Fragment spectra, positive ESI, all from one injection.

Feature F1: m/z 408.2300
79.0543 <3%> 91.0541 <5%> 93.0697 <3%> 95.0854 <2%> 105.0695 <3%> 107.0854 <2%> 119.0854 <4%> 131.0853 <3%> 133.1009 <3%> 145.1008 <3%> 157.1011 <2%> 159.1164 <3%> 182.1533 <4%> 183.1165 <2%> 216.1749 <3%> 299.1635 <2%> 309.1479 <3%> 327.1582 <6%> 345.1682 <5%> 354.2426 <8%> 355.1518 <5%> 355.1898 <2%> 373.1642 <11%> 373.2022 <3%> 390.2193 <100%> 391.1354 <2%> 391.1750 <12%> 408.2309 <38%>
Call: Losses from the precursor: H2O to 390.2193. Low-mass fragments fit 91.0541 C7H7+. Tentative formulas, best first: C23H35ClNO3+ (score 0.11, explains 74%). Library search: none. RT = 6.1 min

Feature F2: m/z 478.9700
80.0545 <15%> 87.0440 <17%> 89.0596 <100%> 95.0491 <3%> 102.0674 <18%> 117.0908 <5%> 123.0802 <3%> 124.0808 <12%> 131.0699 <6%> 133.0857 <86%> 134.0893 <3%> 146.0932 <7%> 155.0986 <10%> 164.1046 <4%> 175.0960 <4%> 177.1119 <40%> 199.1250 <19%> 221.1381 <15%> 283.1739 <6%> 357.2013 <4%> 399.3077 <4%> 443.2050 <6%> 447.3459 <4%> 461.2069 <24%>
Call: Low-mass fragments fit 133.0857 C6H13O3+, 131.0699 C6H11O3+, 89.0596 C4H9O2+, 87.0440 C4H7O2+. Formula: undetermined. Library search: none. RT = 6.1 min

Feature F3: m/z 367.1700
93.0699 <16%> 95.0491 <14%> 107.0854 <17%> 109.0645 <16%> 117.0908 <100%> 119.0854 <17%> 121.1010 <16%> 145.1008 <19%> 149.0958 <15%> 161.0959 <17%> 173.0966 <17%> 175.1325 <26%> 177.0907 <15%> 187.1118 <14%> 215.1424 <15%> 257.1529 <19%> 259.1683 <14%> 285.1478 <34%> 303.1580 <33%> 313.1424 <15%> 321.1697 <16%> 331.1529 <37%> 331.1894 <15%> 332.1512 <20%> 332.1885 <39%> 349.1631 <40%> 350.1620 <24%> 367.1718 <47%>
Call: Low-mass fragments fit 149.0958 C10H13O+, 121.1010 C9H13+, 119.0854 C9H11+, 117.0908 C6H13O2+, 109.0645 C7H9O+, 107.0854 C8H11+, 95.0491 C6H7O+, 93.0699 C7H9+. Formula: undetermined. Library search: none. RT = 6.2 min

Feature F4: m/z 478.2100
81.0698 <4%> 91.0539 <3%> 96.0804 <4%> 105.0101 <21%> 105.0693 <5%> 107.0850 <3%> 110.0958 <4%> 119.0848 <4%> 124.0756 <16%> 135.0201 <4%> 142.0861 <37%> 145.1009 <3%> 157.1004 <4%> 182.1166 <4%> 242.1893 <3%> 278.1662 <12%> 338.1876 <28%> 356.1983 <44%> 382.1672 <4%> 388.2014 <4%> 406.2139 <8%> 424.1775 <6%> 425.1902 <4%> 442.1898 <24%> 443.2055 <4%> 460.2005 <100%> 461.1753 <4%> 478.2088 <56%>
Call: Losses from the precursor: 2 H2O to 442.1898. Low-mass fragments fit 142.0861 C7H12NO2+, 124.0756 C7H10NO+. Tentative formulas, best first: C24H33ClN3O5+ (score 0.32, explains 91%). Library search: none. RT = 6.2 min

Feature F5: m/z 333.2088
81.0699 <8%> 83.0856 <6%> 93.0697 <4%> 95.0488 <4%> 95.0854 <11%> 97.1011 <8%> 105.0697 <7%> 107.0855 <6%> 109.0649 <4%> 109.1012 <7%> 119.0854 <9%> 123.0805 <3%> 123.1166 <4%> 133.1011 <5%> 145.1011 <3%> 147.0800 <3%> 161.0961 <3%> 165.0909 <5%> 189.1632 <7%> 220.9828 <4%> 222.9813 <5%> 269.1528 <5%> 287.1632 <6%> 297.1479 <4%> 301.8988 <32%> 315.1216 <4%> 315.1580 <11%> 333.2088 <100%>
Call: Low-mass fragments fit 133.1011 C10H13+, 123.1166 C9H15+, 123.0805 C8H11O+, 119.0854 C9H11+, 109.1012 C8H13+, 109.0649 C7H9O+, 107.0855 C8H11+, 105.0697 C8H9+, 97.1011 C7H13+, 95.0854 C7H11+, 95.0488 C6H7O+, 93.0697 C7H9+, 83.0856 C6H11+, 81.0699 C6H9+. Formula: undetermined. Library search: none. RT = 6.2 min

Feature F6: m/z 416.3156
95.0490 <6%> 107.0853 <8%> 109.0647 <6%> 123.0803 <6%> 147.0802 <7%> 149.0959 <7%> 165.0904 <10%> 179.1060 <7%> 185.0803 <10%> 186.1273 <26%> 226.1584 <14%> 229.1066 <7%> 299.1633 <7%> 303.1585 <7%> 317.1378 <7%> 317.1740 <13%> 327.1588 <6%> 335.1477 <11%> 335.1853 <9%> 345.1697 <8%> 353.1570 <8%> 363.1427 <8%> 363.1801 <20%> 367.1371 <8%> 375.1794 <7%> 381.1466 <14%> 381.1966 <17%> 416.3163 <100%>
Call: Tentative composition C26H42NO3+. A better scan would help confirm this. Estimated probability 0.72. RT = 6.2 min.
Peak assignments: 95.0490 C6H7O+ | 107.0853 C8H11+ | 109.0647 C7H9O+ | 123.0803 C8H11O+ | 147.0802 C10H11O+ | 149.0959 C10H13O+ | 165.0904 C10H13O2+ | 179.1060 C11H15O2+ | 186.1273 C13H16N+ | 226.1584 C16H20N+ loss of C10H22O3 | 416.3163 precursor

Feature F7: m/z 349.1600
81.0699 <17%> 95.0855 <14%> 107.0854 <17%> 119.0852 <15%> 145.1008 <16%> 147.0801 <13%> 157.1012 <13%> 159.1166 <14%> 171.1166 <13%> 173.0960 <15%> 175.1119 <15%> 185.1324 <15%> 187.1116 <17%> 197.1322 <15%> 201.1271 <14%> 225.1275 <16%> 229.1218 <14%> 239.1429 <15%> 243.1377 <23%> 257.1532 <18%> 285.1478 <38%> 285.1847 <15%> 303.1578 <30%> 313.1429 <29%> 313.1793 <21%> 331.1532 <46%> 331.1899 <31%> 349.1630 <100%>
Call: Likely calcium adduct ion: CaC14H31NO4S+. Estimated probability 0.56. RT = 6.3 min

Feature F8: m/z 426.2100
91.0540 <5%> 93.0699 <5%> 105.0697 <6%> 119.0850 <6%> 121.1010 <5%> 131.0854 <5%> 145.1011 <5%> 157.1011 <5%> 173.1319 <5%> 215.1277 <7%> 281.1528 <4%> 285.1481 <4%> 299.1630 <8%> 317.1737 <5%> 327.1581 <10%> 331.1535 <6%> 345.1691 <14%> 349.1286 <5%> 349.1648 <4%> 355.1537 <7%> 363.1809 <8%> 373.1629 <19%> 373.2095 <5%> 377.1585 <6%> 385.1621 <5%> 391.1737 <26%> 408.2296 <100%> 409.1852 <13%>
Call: C21H32NO8+; most likely C21H28O8 as [M+NH4]+. No structure assigned. Much of the strong signal is not assigned to this ion. RT = 6.3 min

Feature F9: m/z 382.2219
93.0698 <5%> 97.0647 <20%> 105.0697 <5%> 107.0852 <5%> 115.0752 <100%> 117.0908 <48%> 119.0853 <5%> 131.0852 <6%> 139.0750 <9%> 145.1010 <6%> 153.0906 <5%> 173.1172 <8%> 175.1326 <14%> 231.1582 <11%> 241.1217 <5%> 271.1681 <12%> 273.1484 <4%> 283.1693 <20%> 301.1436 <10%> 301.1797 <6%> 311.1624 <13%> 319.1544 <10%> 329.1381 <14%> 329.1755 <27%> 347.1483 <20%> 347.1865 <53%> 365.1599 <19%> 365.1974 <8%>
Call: C20H32NO6+; most likely C20H28O6 as [M+NH4]+. No structure assigned. A better scan would help confirm this. Estimated probability 0.90. RT = 6.4 min.
Peak assignments: 93.0698 C7H9+ | 97.0647 C6H9O+ | 105.0697 C8H9+ | 107.0852 C8H11+ | 115.0752 C6H11O2+ | 117.0908 C6H13O2+ | 119.0853 C9H11+ | 131.0852 C10H11+ | 139.0750 C8H11O2+ | 153.0906 C9H13O2+ | 173.1172 C9H17O3+ | 175.1326 C9H19O3+ | 231.1582 C12H23O4+ loss of C8H9NO2 | 271.1681 C18H23O2+ loss of C2H9NO4 | 273.1484 C17H21O3+ loss of C3H11NO3 | 283.1693 C19H23O2+ loss of CH9NO4 | 301.1436 C18H21O4+ loss of C2H11NO2 | 301.1797 C19H25O3+ loss of CH7NO3 | 319.1544 C18H23O5+ loss of C2H9NO

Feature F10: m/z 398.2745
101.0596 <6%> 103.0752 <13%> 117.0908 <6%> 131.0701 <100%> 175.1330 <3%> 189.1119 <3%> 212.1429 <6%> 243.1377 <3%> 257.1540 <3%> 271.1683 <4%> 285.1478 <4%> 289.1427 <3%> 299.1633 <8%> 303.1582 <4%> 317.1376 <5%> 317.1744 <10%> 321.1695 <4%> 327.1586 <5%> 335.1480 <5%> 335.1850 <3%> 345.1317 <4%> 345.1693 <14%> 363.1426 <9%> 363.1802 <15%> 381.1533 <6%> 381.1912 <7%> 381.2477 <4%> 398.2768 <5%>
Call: C18H40NO8+; most likely C18H36O8 as [M+NH4]+. No structure assigned. A better scan would help confirm this. Estimated probability 0.82. RT = 6.4 min.
Candidates for C18H36O8 [M+NH4]+, with the chance of each: CC(O)COC(C)COC(C)COC(C)COC(C)COC(C)C(=O)O (in silico) (0.11) | CC(O)COC(C)COC(C)COC(C)C(=O)OC(C)COC(C)CO (0.03) | not listed (0.86)
Peak assignments: 101.0596 C5H9O2+ | 103.0752 C5H11O2+ | 117.0908 C6H13O2+ | 131.0701 C6H11O3+ | 212.1429 C15H18N+ loss of C3H22O8 | 381.2477 C18H37O8+ loss of NH3 | 398.2768 precursor

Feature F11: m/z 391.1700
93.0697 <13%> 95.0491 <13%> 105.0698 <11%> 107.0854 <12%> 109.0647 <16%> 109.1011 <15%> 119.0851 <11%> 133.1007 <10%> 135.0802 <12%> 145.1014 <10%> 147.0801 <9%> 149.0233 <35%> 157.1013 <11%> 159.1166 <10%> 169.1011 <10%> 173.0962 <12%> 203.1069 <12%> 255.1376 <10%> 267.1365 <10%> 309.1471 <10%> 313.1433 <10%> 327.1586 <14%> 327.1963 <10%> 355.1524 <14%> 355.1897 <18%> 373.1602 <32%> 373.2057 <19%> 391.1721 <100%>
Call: Losses from the precursor: H2O to 373.1602. Low-mass fragments fit 169.1011 C13H13+, 159.1166 C12H15+, 157.1013 C12H13+, 135.0802 C9H11O+, 133.1007 C10H13+, 119.0851 C9H11+, 109.1011 C8H13+, 109.0647 C7H9O+, 107.0854 C8H11+, 105.0698 C8H9+, 95.0491 C6H7O+, 93.0697 C7H9+. Formula: undetermined. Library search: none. RT = 6.4 min

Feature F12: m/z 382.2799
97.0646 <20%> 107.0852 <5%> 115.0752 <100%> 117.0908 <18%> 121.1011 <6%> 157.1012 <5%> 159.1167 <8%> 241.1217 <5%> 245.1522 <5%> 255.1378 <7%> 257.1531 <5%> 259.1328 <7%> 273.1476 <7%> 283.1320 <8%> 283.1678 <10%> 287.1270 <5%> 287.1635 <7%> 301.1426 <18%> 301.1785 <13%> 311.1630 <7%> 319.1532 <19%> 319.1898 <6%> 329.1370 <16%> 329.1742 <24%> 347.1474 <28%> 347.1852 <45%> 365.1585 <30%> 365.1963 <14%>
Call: C18H40NO7+; most likely C18H36O7 as [M+NH4]+. No structure assigned. Much of the strong signal is not assigned to this ion. RT = 6.4 min

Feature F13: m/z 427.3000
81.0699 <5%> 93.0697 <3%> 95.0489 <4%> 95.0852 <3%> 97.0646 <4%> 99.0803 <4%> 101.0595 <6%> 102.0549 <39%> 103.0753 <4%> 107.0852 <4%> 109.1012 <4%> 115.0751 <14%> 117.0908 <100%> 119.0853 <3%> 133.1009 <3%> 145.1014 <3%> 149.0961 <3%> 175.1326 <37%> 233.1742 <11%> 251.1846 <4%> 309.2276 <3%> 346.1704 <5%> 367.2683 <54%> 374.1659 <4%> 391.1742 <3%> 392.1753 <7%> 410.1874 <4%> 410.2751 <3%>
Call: Low-mass fragments fit 117.0908 C6H13O2+, 115.0751 C6H11O2+, 102.0549 C4H8NO2+, 101.0595 C5H9O2+. Formula: undetermined. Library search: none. RT = 6.5 min

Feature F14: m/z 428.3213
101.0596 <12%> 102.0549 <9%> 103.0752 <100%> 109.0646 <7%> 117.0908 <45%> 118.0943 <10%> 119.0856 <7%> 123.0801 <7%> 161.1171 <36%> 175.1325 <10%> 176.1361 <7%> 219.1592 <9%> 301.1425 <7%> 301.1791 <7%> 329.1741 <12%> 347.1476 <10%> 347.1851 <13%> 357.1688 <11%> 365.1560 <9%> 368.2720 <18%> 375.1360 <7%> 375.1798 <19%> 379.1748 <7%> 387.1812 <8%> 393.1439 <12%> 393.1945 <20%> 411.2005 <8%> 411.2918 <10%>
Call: C20H46NO8+; most likely C20H42O8 as [M+NH4]+. No structure assigned. A better scan would help confirm this. Estimated probability 0.91. RT = 6.5 min.
Peak assignments: 101.0596 C5H9O2+ | 103.0752 C5H11O2+ | 109.0646 C7H9O+ | 117.0908 C6H13O2+ | 119.0856 C9H11+ | 123.0801 C8H11O+ | 161.1171 C8H17O3+ | 175.1325 C9H19O3+ | 219.1592 C11H23O4+

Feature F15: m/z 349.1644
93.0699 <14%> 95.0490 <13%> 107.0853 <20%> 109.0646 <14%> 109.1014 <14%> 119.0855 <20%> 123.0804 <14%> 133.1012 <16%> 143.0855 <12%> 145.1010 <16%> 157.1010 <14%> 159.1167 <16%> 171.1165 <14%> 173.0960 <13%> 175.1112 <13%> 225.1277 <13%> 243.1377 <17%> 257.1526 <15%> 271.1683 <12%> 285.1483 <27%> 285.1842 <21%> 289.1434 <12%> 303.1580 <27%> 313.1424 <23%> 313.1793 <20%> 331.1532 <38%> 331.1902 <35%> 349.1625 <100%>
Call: C19H25O6+; most likely C19H24O6 as [M+H]+. No structure assigned. Estimated probability 0.85. RT = 6.5 min.
Peak assignments: 93.0699 C7H9+ | 95.0490 C6H7O+ | 107.0853 C8H11+ | 109.0646 C7H9O+ | 109.1014 C8H13+ | 119.0855 C9H11+ | 123.0804 C8H11O+ | 133.1012 C10H13+ | 143.0855 C11H11+ | 157.1010 C12H13+ loss of C7H12O6 | 159.1167 C12H15+ loss of C7H10O6 | 171.1165 C13H15+ loss of C6H10O6 | 173.0960 C12H13O+ loss of C7H12O5 | 175.1112 C12H15O+ loss of C7H10O5 | 225.1277 C16H17O+ loss of C3H8O5 | 243.1377 C16H19O2+ loss of C3H6O4 | 257.1526 C17H21O2+ loss of C2H4O4 | 271.1683 C18H23O2+ loss of CH2O4 | 285.1483 C18H21O3+ loss of CH2O2 + H2O | 289.1434 C17H21O4+ loss of C2H4O2 | 303.1580 C18H23O4+ loss of CH2O2 | 313.1424 C19H21O4+ loss of 2 H2O | 331.1532 C19H23O5+ loss of H2O | 349.1625 precursor
